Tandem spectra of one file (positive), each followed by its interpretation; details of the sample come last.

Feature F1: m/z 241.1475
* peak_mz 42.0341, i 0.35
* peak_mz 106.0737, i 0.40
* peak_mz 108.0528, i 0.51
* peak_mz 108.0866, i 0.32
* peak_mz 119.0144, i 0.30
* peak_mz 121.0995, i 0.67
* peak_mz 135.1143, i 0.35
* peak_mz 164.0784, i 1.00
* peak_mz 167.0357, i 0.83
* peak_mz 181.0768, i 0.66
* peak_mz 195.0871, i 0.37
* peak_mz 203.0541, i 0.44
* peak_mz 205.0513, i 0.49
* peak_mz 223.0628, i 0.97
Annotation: Low-mass fragments fit 42.0341 C2H4N+.

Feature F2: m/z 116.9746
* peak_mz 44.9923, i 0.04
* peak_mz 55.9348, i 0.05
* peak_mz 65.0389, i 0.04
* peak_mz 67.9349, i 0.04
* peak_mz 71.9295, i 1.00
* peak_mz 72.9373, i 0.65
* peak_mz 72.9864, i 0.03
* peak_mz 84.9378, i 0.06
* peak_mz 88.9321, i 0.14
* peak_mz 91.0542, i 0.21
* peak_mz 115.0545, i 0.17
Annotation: Reads as inorganic or metal-containing ion. Confidence 0.80.

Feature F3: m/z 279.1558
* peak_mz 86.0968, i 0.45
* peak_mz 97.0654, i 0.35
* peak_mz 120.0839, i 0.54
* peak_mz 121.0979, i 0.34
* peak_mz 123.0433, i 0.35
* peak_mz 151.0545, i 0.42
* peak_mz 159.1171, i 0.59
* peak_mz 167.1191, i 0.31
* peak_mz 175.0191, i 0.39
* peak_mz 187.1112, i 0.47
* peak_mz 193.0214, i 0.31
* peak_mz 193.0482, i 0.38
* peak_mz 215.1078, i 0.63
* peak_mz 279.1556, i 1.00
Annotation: Low-mass fragments fit 97.0654 C6H9O+, 86.0968 C5H12N+. Possible markers: 86.0968 (leucine or isoleucine immonium).

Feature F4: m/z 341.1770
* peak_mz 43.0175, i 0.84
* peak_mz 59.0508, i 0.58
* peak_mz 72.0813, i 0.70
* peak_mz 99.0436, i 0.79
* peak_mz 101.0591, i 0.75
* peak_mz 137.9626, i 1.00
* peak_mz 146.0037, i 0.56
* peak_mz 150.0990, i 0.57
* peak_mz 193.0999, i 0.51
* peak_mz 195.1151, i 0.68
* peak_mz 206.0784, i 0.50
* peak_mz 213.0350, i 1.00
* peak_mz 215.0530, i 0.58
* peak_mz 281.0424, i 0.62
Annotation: Low-mass fragments fit 72.0813 C4H10N+, 43.0175 C2H3O+.

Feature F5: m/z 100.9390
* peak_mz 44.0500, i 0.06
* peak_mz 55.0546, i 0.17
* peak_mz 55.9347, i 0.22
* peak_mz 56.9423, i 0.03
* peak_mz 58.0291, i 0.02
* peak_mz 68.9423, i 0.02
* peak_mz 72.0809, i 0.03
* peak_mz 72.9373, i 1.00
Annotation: Reads as inorganic or metal-containing ion. Confidence 0.80.

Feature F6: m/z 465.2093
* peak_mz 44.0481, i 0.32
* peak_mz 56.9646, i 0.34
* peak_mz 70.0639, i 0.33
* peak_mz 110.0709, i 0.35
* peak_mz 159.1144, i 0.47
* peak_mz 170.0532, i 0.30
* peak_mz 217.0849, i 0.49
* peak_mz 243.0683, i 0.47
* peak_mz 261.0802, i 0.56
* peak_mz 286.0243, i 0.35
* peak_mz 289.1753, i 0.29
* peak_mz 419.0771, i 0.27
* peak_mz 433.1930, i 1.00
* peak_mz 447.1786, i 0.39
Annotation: Mass differences fit C6H8O6 to 289.1753. Low-mass fragments fit 70.0639 C4H8N+. Possible markers: 70.0639 (proline immonium).

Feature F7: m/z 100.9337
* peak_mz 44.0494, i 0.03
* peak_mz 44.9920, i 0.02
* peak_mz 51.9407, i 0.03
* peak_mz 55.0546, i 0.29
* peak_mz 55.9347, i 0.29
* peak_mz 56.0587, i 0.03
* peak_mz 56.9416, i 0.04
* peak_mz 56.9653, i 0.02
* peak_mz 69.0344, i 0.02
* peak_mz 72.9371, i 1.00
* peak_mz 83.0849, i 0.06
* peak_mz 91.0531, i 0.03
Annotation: Unassigned.

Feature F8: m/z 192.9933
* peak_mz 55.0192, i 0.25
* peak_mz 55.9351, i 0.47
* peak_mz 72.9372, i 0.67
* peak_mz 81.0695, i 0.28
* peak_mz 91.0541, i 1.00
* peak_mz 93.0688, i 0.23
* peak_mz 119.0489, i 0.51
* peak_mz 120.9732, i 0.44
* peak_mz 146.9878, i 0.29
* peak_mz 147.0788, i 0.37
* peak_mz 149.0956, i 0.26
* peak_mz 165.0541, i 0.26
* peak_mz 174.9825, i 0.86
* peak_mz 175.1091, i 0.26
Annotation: Mass differences fit H2O to 174.9825, CH2O2 to 146.9878.

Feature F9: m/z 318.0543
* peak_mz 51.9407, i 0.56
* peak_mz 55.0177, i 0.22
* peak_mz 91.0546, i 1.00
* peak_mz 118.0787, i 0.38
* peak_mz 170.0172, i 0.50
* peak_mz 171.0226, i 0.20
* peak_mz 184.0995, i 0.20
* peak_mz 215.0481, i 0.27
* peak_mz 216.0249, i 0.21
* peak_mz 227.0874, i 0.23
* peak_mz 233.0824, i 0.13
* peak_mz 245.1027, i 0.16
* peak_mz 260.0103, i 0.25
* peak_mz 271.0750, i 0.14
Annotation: Low-mass fragments fit 91.0546 C7H7+, 55.0177 C3H3O+. Possible markers: 91.0546 (benzyl or tropylium).

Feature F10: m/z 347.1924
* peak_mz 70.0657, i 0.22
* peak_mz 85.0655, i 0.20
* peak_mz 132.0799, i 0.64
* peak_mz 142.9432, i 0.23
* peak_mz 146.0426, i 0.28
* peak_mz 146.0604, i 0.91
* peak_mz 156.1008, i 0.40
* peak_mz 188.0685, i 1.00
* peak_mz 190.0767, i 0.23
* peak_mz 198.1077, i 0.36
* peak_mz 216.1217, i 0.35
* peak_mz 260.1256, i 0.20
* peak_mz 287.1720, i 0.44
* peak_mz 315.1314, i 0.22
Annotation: Mass differences fit C2H4O2 to 287.1720. Low-mass fragments fit 85.0655 C5H9O+, 70.0657 C4H8N+. Possible markers: 70.0657 (proline immonium).

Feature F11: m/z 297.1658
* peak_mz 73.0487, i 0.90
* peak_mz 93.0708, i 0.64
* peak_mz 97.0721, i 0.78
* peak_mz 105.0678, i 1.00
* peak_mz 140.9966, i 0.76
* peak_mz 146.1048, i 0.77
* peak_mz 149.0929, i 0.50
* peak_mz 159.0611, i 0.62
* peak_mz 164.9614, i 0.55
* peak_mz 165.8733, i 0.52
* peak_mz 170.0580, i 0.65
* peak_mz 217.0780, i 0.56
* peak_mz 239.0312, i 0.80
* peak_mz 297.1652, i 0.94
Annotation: Low-mass fragments fit 93.0708 C7H9+.

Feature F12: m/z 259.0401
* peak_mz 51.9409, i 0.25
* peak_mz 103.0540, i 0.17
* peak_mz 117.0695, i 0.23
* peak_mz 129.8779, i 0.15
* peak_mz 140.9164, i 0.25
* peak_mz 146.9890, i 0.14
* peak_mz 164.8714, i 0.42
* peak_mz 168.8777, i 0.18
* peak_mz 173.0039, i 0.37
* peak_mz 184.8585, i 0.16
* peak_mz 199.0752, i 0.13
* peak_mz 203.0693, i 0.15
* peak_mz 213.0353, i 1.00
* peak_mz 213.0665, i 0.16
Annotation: Mass differences fit CH2O2 to 213.0353. Low-mass fragments fit 117.0695 C9H9+, 103.0540 C8H7+.

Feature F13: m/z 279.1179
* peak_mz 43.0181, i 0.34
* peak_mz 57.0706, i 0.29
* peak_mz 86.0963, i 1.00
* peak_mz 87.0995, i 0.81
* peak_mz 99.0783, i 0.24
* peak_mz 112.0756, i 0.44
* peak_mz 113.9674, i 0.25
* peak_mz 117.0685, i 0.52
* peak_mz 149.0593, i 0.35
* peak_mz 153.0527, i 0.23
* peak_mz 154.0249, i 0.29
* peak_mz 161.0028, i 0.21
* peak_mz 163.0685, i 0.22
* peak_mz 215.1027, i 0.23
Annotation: Mass differences fit CH2O2 + H2O to 215.1027. Low-mass fragments fit 86.0963 C5H12N+, 57.0706 C4H9+, 43.0181 C2H3O+. Possible markers: 86.0963 (leucine or isoleucine immonium).

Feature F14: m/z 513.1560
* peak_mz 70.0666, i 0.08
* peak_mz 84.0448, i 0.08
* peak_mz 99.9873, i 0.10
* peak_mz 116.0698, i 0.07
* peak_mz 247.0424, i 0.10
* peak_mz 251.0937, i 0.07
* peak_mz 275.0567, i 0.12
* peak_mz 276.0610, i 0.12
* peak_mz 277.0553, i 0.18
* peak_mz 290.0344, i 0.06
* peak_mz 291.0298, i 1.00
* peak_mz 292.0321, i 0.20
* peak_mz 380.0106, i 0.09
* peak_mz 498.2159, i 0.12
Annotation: Low-mass fragments fit 116.0698 C5H10NO2+, 84.0448 C4H6NO+.

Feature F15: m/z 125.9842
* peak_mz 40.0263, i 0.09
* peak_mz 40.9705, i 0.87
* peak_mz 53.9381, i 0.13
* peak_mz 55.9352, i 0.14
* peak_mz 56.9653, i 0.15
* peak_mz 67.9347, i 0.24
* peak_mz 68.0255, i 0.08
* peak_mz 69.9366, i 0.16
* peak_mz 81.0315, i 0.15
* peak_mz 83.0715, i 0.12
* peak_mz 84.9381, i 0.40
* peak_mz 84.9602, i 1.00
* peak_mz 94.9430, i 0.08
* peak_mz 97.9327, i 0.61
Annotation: Reads as inorganic or metal-containing ion. Confidence 0.80.

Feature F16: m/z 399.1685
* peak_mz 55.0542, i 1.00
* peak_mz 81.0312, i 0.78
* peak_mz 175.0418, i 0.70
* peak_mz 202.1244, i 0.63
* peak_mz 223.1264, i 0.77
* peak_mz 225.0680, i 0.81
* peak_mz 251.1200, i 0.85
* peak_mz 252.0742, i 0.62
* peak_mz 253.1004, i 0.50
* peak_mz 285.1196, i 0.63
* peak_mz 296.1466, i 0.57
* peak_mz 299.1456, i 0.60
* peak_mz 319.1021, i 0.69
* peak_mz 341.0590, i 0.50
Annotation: Low-mass fragments fit 55.0542 C4H7+.

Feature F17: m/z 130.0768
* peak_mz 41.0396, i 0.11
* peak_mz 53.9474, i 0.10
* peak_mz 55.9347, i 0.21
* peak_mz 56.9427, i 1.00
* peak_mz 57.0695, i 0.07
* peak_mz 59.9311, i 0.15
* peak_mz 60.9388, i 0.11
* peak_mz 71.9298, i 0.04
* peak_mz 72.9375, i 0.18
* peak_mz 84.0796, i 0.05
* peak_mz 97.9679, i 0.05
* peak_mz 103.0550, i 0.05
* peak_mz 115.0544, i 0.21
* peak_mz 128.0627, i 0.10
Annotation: Low-mass fragments fit 115.0544 C9H7+.

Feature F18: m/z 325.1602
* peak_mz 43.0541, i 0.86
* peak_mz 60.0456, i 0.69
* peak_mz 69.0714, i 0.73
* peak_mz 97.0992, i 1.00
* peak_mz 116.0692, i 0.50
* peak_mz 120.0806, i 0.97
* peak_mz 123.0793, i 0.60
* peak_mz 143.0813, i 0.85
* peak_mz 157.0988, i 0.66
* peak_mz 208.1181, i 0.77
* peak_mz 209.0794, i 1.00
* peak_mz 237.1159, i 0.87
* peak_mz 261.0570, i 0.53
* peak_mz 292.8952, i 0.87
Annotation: Low-mass fragments fit 120.0806 C8H10N+, 43.0541 C3H7+. Possible markers: 120.0806 (phenylalanine immonium).

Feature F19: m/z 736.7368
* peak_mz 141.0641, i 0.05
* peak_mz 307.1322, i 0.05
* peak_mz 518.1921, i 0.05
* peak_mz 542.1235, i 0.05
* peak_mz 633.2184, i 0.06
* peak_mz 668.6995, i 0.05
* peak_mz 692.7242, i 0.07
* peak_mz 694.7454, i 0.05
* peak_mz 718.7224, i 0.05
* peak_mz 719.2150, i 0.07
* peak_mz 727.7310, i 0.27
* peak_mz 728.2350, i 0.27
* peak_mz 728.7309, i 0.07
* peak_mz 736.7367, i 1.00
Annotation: Mass differences fit H2O to 718.7224.

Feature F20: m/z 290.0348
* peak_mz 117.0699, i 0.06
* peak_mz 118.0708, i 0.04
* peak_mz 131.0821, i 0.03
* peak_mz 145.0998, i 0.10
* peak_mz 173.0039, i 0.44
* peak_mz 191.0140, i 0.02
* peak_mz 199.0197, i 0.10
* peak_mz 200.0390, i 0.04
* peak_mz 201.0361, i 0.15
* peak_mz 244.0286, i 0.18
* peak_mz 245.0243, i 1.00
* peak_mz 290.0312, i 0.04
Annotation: Mass differences fit CH2O2 to 244.0286.

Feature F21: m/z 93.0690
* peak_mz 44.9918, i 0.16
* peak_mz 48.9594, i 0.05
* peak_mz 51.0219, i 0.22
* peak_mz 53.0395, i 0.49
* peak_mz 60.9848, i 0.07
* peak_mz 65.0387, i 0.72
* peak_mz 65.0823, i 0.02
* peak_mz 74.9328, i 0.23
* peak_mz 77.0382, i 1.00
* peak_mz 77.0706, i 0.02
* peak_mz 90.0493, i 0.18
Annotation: Tentative composition C7H9+. Confidence 0.90.
Fragment ions: 51.0219 = C4H3+ | 53.0395 = C4H5+ | 65.0387 = C5H5+ | 77.0382 = C6H5+

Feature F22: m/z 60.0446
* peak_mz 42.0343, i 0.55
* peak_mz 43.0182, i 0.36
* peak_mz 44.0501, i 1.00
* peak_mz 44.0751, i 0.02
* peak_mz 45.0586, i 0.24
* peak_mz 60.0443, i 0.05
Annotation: The ion is C2H6NO+.

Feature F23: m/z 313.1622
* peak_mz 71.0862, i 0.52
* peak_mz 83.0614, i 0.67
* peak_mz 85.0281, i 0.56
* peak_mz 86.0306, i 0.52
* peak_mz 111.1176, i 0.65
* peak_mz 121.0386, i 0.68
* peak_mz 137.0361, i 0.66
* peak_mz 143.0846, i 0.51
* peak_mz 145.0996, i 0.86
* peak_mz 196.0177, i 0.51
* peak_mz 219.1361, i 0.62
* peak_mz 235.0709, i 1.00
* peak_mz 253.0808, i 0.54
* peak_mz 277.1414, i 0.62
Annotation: Tentative composition C14H26NaO6+. This spectrum alone may not be enough to confirm it.

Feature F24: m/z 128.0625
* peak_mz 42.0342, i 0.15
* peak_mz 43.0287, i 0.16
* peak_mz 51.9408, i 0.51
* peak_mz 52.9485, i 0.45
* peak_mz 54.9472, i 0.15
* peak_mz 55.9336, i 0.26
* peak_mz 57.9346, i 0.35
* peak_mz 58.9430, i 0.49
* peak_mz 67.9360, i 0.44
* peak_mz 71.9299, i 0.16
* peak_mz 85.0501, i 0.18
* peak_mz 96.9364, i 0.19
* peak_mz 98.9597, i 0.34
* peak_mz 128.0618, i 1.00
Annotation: No confident match or formula.

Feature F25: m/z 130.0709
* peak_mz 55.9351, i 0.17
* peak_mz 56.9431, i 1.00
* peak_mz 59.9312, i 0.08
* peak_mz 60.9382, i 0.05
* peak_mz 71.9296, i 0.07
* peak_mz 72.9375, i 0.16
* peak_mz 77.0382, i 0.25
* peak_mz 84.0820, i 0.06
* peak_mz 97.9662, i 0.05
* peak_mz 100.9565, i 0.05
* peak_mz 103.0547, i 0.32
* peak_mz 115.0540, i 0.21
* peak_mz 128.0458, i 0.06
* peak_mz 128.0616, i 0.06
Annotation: No annotation.

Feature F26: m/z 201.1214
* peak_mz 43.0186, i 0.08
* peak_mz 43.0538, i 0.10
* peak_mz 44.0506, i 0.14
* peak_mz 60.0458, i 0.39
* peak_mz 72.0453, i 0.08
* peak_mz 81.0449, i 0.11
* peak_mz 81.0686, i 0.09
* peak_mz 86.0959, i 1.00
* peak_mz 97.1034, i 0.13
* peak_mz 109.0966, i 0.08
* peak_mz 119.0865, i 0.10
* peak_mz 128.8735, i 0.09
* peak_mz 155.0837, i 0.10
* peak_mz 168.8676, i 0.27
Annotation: Low-mass fragments fit 86.0959 C5H12N+, 44.0506 C2H6N+, 43.0538 C3H7+. Possible markers: 86.0959 (leucine or isoleucine immonium).

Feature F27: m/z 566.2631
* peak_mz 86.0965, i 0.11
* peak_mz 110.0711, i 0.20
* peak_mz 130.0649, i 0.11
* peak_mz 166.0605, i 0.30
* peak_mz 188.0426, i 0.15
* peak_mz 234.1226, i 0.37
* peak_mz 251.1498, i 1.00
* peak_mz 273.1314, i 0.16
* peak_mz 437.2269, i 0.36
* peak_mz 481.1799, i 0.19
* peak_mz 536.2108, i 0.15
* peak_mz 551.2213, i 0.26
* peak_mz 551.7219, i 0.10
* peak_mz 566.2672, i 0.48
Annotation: Low-mass fragments fit 130.0649 C9H8N+, 86.0965 C5H12N+.

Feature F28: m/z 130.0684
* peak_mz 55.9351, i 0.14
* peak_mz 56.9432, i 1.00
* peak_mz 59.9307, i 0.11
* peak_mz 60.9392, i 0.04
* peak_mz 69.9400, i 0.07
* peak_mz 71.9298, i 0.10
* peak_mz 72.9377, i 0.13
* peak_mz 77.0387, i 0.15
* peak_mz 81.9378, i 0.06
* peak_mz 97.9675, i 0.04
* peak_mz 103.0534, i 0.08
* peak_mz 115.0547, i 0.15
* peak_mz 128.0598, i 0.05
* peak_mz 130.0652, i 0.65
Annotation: Unassigned.

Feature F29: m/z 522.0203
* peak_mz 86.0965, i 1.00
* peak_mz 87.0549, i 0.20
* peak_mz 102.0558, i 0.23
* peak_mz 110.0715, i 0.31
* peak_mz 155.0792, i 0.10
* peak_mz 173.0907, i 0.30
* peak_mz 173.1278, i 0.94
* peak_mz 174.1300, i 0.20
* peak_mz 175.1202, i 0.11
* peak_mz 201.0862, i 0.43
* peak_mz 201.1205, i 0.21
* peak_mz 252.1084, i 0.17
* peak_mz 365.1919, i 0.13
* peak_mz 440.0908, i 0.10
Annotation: Low-mass fragments fit 102.0558 C4H8NO2+, 87.0549 C3H7N2O+, 86.0965 C5H12N+. Possible markers: 86.0965 (leucine or isoleucine immonium).

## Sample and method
Source: Homo sapiens
Instrument: 6545 Q-TOF LC/MS
Study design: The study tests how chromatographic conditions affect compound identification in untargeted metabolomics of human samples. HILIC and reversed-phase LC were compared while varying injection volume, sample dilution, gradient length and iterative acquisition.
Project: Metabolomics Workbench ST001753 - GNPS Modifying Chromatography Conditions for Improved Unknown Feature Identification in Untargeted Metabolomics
